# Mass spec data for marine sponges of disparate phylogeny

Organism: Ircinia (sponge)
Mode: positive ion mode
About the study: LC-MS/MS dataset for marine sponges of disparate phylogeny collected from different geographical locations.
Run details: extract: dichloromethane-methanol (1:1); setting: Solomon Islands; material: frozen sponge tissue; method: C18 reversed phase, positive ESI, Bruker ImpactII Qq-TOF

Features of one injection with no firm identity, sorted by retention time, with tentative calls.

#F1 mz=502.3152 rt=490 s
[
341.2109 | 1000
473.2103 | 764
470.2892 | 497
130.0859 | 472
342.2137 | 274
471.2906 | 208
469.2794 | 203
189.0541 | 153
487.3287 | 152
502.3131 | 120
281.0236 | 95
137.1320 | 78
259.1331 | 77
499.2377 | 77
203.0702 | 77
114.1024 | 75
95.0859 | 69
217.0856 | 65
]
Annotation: Precursor loses CH4O to 470.2892. Fragments with one fitting formula: 95.0859 C7H11+.

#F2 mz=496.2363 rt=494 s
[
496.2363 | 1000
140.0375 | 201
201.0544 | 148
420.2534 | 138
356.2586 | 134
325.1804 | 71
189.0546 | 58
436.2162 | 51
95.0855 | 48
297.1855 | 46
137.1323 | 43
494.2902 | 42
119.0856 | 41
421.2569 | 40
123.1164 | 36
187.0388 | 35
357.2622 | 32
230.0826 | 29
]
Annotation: Tentative formulas, best first: C25H38NO7S+ 0.27. Precursor loses C2H4O2 to 436.2162. Fragments with one fitting formula: 123.1164 C9H15+, 119.0856 C9H11+, 95.0855 C7H11+.

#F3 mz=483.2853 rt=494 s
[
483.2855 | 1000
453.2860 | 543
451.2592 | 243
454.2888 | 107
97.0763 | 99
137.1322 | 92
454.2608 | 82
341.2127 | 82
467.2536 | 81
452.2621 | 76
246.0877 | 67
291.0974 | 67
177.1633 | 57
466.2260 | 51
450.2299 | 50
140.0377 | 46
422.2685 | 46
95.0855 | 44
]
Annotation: Tentative formulas, best first: C28H39N2O5+ 0.14. Precursor loses CH4O to 451.2592. Fragments with one fitting formula: 97.0763 C5H9N2+, 95.0855 C7H11+.

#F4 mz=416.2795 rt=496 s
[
416.2792 | 1000 [C25H38NO4+ (precursor)]
341.2112 | 381 [C22H29O3+ (C3H9NO lost)]
414.3362 | 330
356.2575 | 132 [C23H34NO2+ (C2H4O2 lost)]
95.0853 | 106 [C7H11+]
189.0545 | 93 [C11H9O3+]
137.1320 | 92
386.2693 | 91 [C24H36NO3+ (CH2O lost)]
87.0439 | 89 [C4H7O2+]
192.0284 | 76 [C9H6NO4+]
342.2149 | 73
384.2169 | 72
374.2682 | 68 [C23H36NO3+ (C2H2O lost)]
396.3259 | 68
177.1627 | 62
109.1007 | 53 [C8H13+]
119.0854 | 50 [C9H11+]
121.1009 | 49 [C9H13+]
]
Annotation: Ion C25H38NO4+, likely [M+H]+ of C25H37NO4; structure open. Confidence 0.79.

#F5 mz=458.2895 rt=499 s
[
341.2106 | 1000 [C22H29O3+]
342.2141 | 233
189.0540 | 193 [C11H9O3+]
203.0702 | 82 [C12H11O3+]
259.1328 | 74 [C16H19O3+]
137.1322 | 68
95.0854 | 56 [C7H11+]
217.0856 | 50 [C13H13O3+]
177.1633 | 46
236.0554 | 32
151.0384 | 32
343.2176 | 32
208.0605 | 32
238.1071 | 31
]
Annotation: Tentative composition C27H40NO5+. The call may need more than this one scan. Confidence 0.60.

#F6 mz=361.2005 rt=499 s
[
361.2006 | 1000 [C21H29O5+ (precursor)]
168.0650 | 151
95.0853 | 138 [C7H11+]
177.1639 | 115
343.1906 | 97 [C21H27O4+ (H2O lost)]
137.1323 | 94
201.0544 | 88 [C12H9O3+]
107.0855 | 80 [C8H11+]
140.0338 | 73
121.1012 | 67 [C9H13+]
163.1475 | 64 [C12H19+]
109.1011 | 61 [C8H13+]
81.0698 | 61 [C6H9+]
328.2280 | 51
123.1160 | 50 [C9H15+]
138.0540 | 46
125.0230 | 45 [C6H5O3+]
135.1167 | 43 [C10H15+]
]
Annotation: Tentative composition C21H29O5+. Confidence 0.65.

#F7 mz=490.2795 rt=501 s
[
341.2108 | 1000 [C22H29O3+]
342.2145 | 231
458.2539 | 113 [C26H36NO6+ (CH4O lost)]
189.0542 | 102 [C11H9O3+]
490.2793 | 98 [C27H40NO7+ (precursor)]
259.1327 | 64 [C16H19O3+]
137.1321 | 60
203.0701 | 45 [C12H11O3+]
458.2874 | 45
95.0854 | 39
177.1639 | 34
130.0495 | 33
217.0853 | 32
308.1127 | 31
343.2179 | 30
]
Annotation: Ion C27H40NO7+, likely [M+H]+ of C27H39NO7; structure open. Confidence 0.79.

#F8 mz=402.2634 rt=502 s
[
402.2635 | 1000 [C24H36NO4+ (precursor)]
370.2377 | 192 [C23H32NO3+ (CH4O lost)]
246.1123 | 147 [C14H16NO3+]
342.2429 | 142 [C22H32NO2+ (C2H4O2 lost)]
180.0651 | 129 [C9H10NO3+]
210.0756 | 118 [C10H12NO4+]
182.0806 | 66 [C9H12NO3+]
234.1122 | 63 [C13H16NO3+]
371.2403 | 54
119.0848 | 52 [C9H11+]
194.0806 | 39 [C10H12NO3+]
343.2471 | 38
152.0704 | 36 [C8H10NO2+]
137.1325 | 34
95.0851 | 32 [C7H11+]
247.1168 | 30
201.0546 | 29 [C12H9O3+]
218.1176 | 21 [C13H16NO2+]
]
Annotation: Ion C24H36NO4+, likely [M+H]+ of C24H35NO4; structure open. Confidence 0.86.

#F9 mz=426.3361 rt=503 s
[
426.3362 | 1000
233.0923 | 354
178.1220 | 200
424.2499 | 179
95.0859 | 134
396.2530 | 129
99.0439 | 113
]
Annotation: Tentative composition C28H44NO2+. This ion alone may not settle the call.

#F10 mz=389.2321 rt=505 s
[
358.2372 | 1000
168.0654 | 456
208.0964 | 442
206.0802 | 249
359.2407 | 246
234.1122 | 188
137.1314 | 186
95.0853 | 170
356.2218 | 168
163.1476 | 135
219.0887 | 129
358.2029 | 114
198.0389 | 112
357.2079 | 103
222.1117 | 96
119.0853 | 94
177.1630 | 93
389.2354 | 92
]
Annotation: Fragments with one fitting formula: 163.1476 C12H19+, 119.0853 C9H11+, 95.0853 C7H11+.

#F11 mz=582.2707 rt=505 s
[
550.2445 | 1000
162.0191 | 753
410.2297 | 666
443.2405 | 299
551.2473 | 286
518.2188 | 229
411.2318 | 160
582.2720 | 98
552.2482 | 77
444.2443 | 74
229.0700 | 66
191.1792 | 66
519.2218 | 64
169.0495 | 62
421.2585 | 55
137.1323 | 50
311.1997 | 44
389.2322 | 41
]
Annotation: Precursor loses CH4O to 550.2445.

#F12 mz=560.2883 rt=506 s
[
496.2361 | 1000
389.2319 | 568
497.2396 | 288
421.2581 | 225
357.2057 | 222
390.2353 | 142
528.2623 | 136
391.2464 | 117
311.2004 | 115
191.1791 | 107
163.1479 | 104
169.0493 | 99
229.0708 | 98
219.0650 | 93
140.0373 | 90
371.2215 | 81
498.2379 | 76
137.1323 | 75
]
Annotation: Tentative formulas, best first: C31H43KN3O4+ 0.63. If right, neutral C31H43N3O4, [M+K]+. Assuming C31H43KN3O4+: assigned ions: 528.2623 C30H39KN3O3+, 496.2361 C29H35KN3O2+, 371.2215 C23H31O4+, 357.2057 C22H29O4+, 311.2004 C21H27O2+, 219.0650 C12H11O4+, 191.1791 C14H23+, 169.0493 C8H9O4+, 163.1479 C12H19+. Precursor loses CH4O to 528.2623.

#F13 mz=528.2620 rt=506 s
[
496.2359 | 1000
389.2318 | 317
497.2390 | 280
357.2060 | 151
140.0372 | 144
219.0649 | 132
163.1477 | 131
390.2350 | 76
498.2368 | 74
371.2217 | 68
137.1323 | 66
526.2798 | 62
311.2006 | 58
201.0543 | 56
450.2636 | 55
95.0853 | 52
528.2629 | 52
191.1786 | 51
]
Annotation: Precursor loses CH4O to 496.2359. Fragments with one fitting formula: 163.1477 C12H19+, 95.0853 C7H11+.

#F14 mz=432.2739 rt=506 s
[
432.2740 | 1000 [C25H38NO5+ (precursor)]
114.0546 | 874 [C5H8NO2+]
400.2479 | 133 [C24H34NO4+ (CH4O lost)]
219.0649 | 76 [C12H11O4+]
191.1790 | 59 [C14H23+]
86.0599 | 47 [C4H8NO+]
115.0580 | 46
95.0854 | 39 [C7H11+]
401.2509 | 32
357.2053 | 28
]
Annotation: Ion C25H38NO5+, likely [M+H]+ of C25H37NO5; structure open. Confidence 0.76.

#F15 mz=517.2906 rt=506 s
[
517.2903 | 1000 [C28H41N2O7+ (precursor)]
414.2635 | 895 [C25H36NO4+]
458.2534 | 413 [C26H36NO6+ (C2H5NO lost)]
415.2673 | 245
396.2532 | 193 [C25H34NO3+]
459.2573 | 112
382.2372 | 62 [C24H32NO3+]
440.2436 | 58 [C26H34NO5+ (C2H7NO2 lost)]
397.2571 | 52
326.1228 | 50 [C15H20NO7+]
201.0536 | 47 [C12H9O3+]
470.2541 | 37 [C27H36NO6+ (CH5NO lost)]
296.1133 | 37 [C14H18NO6+]
137.1319 | 35
416.2698 | 30
328.2271 | 29
388.2475 | 28
]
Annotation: Tentative composition C28H41N2O7+. Confidence 0.65.

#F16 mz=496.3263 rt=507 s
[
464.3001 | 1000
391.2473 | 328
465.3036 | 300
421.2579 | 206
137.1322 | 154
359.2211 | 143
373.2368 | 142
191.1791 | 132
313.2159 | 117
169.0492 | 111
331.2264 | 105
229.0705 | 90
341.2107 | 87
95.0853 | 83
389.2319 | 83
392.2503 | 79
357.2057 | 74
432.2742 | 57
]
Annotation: Precursor loses CH4O to 464.3001. Fragments with one fitting formula: 95.0853 C7H11+.

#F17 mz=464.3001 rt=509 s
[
464.2999 | 1000 [C26H42NO6+ (precursor)]
391.2471 | 469 [C23H35O5+ (C3H7NO lost)]
359.2211 | 423 [C22H31O4+]
373.2370 | 358 [C23H33O4+ (C3H9NO2 lost)]
137.1319 | 299
331.2259 | 274 [C21H31O3+]
341.2113 | 235
313.2163 | 185 [C21H29O2+]
432.2734 | 153 [C25H38NO5+ (CH4O lost)]
95.0855 | 145 [C7H11+]
191.1790 | 123 [C14H23+]
392.2507 | 115
462.2840 | 111
123.1162 | 96 [C9H15+]
374.2411 | 93
227.0913 | 93 [C11H15O5+]
109.1006 | 90 [C8H13+]
299.2006 | 84 [C20H27O2+]
]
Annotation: Tentative composition C26H42NO6+. Confidence 0.89.

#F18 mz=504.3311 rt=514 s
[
341.2107 | 1000 [C22H29O3+]
342.2137 | 230
189.0542 | 102 [C11H9O3+]
259.1331 | 58 [C16H19O3+]
203.0696 | 44 [C12H11O3+]
217.0854 | 39
95.0857 | 37
472.3054 | 37
137.1320 | 36
177.1627 | 33
]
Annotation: Tentative composition C29H46NO6+. Confidence 0.51.

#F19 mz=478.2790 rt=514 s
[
478.2798 | 1000 [C26H40NO7+ (precursor)]
210.0757 | 515 [C10H12NO4+]
256.0813 | 446 [C11H14NO6+]
150.0547 | 348 [C8H8NO2+]
446.2541 | 341 [C25H36NO6+ (CH4O lost)]
180.0651 | 293 [C9H10NO3+]
216.1016 | 215 [C13H14NO2+]
240.0865 | 209 [C11H14NO5+]
178.0499 | 202 [C9H8NO3+]
238.0708 | 201 [C11H12NO5+]
476.2107 | 177
286.0924 | 152 [C12H16NO7+]
322.1283 | 103 [C16H20NO6+]
262.1075 | 102 [C14H16NO4+]
196.0606 | 92 [C9H10NO4+]
284.0217 | 88
447.2577 | 88
276.1230 | 85 [C15H18NO4+]
]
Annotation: Tentative composition C26H40NO7+. Confidence 0.79.

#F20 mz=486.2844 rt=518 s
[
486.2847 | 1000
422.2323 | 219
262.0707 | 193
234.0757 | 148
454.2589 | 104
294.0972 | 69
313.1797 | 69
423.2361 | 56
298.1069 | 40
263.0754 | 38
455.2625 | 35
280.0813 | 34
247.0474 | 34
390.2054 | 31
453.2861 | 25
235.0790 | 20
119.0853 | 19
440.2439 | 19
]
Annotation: Tentative formulas, best first: C28H40NO6+ 0.55. Assuming C28H40NO6+: peaks explained: 454.2589 C27H36NO5+, 440.2439 C26H34NO5+, 422.2323 C26H32NO4+, 390.2054 C25H28NO3+, 313.1797 C20H25O3+, 298.1069 C17H16NO4+, 294.0972 C14H16NO6+, 280.0813 C13H14NO6+, 262.0707 C13H12NO5+, 234.0757 C12H12NO4+, 119.0853 C9H11+. Precursor loses CH4O to 454.2589.

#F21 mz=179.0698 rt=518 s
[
179.0699 | 1000 [C10H11O3+ (precursor)]
177.0542 | 781
161.0595 | 273 [C10H9O2+ (H2O lost)]
123.0440 | 209 [C7H7O2+ (C3H4O lost)]
133.0644 | 176 [C9H9O+ (CH2O2 lost)]
105.0696 | 169 [C8H9+ (C2H2O3 lost)]
103.0542 | 146 [C8H7+ (C2H4O3 lost)]
115.0533 | 83 [C9H7+ (CH2O2 + H2O lost)]
79.0538 | 53 [C6H7+]
151.0755 | 49 [C9H11O2+ (CO lost)]
77.0385 | 48 [C6H5+]
131.0486 | 46 [C9H7O+ (CH4O2 lost)]
177.1639 | 40
143.0494 | 39 [C10H7O+ (2 H2O lost)]
91.0543 | 37 [C7H7+ (C3H4O3 lost)]
139.0385 | 35 [C7H7O3+ (C3H4 lost)]
104.0575 | 34
]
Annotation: Composition C10H11O3+; not identified further. Confidence 1.00.

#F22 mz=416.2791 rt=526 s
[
416.2794 | 1000 [C25H38NO4+ (precursor)]
356.2588 | 134 [C23H34NO2+ (C2H4O2 lost)]
87.0438 | 91 [C4H7O2+]
374.2685 | 80 [C23H36NO3+ (C2H2O lost)]
385.1607 | 80
372.2172 | 66 [C22H30NO4+ (C3H8 lost)]
119.0855 | 59 [C9H11+]
137.1321 | 56
95.0853 | 44 [C7H11+]
232.1334 | 38 [C14H18NO2+]
341.2091 | 38 [C22H29O3+ (C3H9NO lost)]
220.1319 | 37 [C13H18NO2+]
357.2628 | 36
177.1638 | 34
341.1718 | 33
163.1476 | 31 [C12H19+]
]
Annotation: Ion C25H38NO4+, likely [M+H]+ of C25H37NO4; structure open. Confidence 0.86.
Ranked candidates for C25H37NO4 [M+H]+: CC(=O)OCC1(C)CCCC2(C)C1CCC1(C)C3=CCN(CC(=O)O)C=C3CCC12 (12%); not listed (88%)

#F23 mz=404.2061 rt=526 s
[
137.1321 | 1000
404.2064 | 728 [C22H30NO6+ (precursor)]
126.0183 | 535 [C5H4NO3+]
95.0853 | 443 [C7H11+]
230.0444 | 388 [C12H8NO4+]
214.0344 | 340 [C8H8NO6+]
280.0809 | 324 [C13H14NO6+]
177.1633 | 281
402.2637 | 247
109.1006 | 218 [C8H13+]
81.0699 | 204 [C6H9+]
121.1010 | 173 [C9H13+]
98.0234 | 163 [C4H4NO2+]
191.1789 | 148 [C14H23+]
268.0814 | 142 [C12H14NO6+]
107.0852 | 122 [C8H11+]
135.1165 | 120 [C10H15+]
146.0600 | 119 [C9H8NO+]
]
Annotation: Ion C22H30NO6+, likely [M+H]+ of C22H29NO6; structure open. Confidence 0.83.

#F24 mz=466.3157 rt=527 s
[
434.2901 | 1000 [C25H40NO5+ (CH4O lost)]
391.2476 | 254 [C23H35O5+ (C3H9NO lost)]
435.2934 | 248
359.2214 | 164
373.2369 | 145 [C23H33O4+ (C3H11NO2 lost)]
137.1320 | 141
191.1787 | 105 [C14H23+]
331.2268 | 96 [C21H31O3+]
341.2096 | 92
313.2160 | 91
95.0852 | 86 [C7H11+]
432.2386 | 74
464.2989 | 70
392.2503 | 68
123.1165 | 52 [C9H15+]
109.1009 | 52 [C8H13+]
421.2578 | 49 [C24H37O6+ (C2H7N lost)]
299.2000 | 46
]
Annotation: Ion C26H44NO6+, likely [M+H]+ of C26H43NO6; structure open. Confidence 0.77.

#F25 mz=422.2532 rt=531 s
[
422.2540 | 1000 [C23H36NO6+ (precursor)]
390.2274 | 777 [C22H32NO5+ (CH4O lost)]
182.0446 | 761 [C8H8NO4+]
200.0550 | 469 [C8H10NO5+]
216.0654 | 464 [C12H10NO3+]
154.0497 | 413 [C7H8NO3+]
212.0552 | 386 [C9H10NO5+]
248.0918 | 245 [C13H14NO4+]
184.0602 | 229 [C8H10NO4+]
391.2306 | 187
230.0659 | 122 [C9H12NO6+]
266.1021 | 119 [C13H16NO5+]
340.1909 | 111 [C21H26NO3+ (C2H10O3 lost)]
183.0478 | 77
152.0340 | 69 [C7H6NO3+]
217.0688 | 64
143.0337 | 58 [C6H7O4+]
372.2170 | 56 [C22H30NO4+ (CH6O2 lost)]
]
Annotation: Ion C23H36NO6+, likely [M+H]+ of C23H35NO6; structure open. Confidence 0.79.
